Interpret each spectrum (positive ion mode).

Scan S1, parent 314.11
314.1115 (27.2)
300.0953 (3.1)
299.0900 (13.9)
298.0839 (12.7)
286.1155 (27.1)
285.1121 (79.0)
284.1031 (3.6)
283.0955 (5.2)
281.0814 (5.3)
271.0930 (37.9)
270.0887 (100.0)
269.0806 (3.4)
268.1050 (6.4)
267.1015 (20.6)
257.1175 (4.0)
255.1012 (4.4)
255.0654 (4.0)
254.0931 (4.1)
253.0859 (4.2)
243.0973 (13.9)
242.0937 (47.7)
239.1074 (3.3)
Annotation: Ion C18H17O5+, likely [M+H]+ of C18H16O5; structure open. What was isolated is the M+1 isotope of that ion. It comes off at 279 s.

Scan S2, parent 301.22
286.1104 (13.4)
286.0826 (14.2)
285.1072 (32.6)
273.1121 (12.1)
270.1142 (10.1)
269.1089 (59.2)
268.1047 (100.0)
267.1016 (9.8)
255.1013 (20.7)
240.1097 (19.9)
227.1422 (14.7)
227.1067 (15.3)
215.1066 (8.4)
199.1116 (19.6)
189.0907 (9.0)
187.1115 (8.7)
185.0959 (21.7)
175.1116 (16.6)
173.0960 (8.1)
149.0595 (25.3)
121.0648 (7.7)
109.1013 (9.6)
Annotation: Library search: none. No confident formula. Small ions: 109.1013 C8H13+. It comes off at 280 s.

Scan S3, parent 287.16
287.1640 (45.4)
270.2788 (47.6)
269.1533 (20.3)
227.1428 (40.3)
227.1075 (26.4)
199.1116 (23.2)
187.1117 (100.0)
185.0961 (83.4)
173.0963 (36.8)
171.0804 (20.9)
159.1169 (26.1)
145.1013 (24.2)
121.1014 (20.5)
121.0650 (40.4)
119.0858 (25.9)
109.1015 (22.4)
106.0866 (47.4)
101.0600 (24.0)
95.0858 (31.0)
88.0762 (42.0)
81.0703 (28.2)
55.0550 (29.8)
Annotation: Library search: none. No confident formula. Small ions: 121.0650 C8H9O+, 106.0866 C4H12NO2+, 88.0762 C4H10NO+. It comes off at 281 s.

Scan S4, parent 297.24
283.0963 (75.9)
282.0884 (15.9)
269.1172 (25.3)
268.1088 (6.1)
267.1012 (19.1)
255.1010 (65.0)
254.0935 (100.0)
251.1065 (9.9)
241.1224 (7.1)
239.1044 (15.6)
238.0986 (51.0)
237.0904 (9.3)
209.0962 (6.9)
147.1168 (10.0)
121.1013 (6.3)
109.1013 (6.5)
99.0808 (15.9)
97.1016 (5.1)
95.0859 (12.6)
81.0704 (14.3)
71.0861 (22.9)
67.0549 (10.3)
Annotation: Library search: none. No confident formula. Small ions: 95.0859 C7H11+, 81.0704 C6H9+, 71.0861 C5H11+. It comes off at 282 s.

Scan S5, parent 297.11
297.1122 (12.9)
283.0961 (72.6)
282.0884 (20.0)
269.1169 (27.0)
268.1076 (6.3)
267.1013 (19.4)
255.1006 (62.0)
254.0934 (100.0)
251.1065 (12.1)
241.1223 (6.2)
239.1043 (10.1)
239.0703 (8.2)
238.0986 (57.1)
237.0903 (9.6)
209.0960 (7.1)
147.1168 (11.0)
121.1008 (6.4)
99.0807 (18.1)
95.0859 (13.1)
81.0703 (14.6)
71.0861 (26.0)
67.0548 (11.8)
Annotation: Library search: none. No confident formula. Small ions: 99.0807 C6H11O+, 81.0703 C6H9+, 71.0861 C5H11+. It comes off at 282 s.

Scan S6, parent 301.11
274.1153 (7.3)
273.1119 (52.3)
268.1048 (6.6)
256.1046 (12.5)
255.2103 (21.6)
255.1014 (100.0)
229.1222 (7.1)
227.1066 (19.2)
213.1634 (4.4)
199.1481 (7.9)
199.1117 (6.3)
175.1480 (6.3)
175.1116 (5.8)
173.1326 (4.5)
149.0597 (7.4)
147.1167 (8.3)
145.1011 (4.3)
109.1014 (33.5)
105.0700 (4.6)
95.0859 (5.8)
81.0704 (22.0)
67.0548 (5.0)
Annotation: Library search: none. No confident formula. Small ions: 147.1167 C11H15+, 109.1014 C8H13+, 81.0704 C6H9+. It comes off at 282 s.

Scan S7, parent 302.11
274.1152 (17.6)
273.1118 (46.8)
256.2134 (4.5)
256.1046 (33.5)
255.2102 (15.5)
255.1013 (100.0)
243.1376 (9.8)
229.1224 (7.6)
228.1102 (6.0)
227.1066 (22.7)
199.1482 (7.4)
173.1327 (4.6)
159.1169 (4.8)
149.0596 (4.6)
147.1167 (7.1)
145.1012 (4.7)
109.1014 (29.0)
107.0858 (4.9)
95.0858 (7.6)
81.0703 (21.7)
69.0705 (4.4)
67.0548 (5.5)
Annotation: Likely calcium adduct ion: CaC12H24NO3S+. It comes off at 283 s.

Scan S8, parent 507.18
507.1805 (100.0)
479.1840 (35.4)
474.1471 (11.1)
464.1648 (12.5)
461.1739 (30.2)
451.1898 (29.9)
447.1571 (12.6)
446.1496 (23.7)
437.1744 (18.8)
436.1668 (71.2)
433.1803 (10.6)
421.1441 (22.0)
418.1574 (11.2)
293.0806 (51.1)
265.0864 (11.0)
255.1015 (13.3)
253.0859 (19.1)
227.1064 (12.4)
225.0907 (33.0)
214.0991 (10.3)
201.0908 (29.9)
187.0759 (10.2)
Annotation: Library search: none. No confident formula. It comes off at 285 s.

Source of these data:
Organism: Euphorbiaceae
Instrument: Q-Exactive Plus
Study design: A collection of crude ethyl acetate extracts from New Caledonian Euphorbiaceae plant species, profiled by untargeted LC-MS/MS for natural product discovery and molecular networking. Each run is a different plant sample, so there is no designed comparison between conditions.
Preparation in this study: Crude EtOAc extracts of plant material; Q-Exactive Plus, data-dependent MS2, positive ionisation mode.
Extract: ethyl acetate
Material: plant crude extract
Setting: New Caledonia
Method: Q-Exactive Plus, ddMS2, positive mode
Study: New Caledonian Euphorbiaceae part1
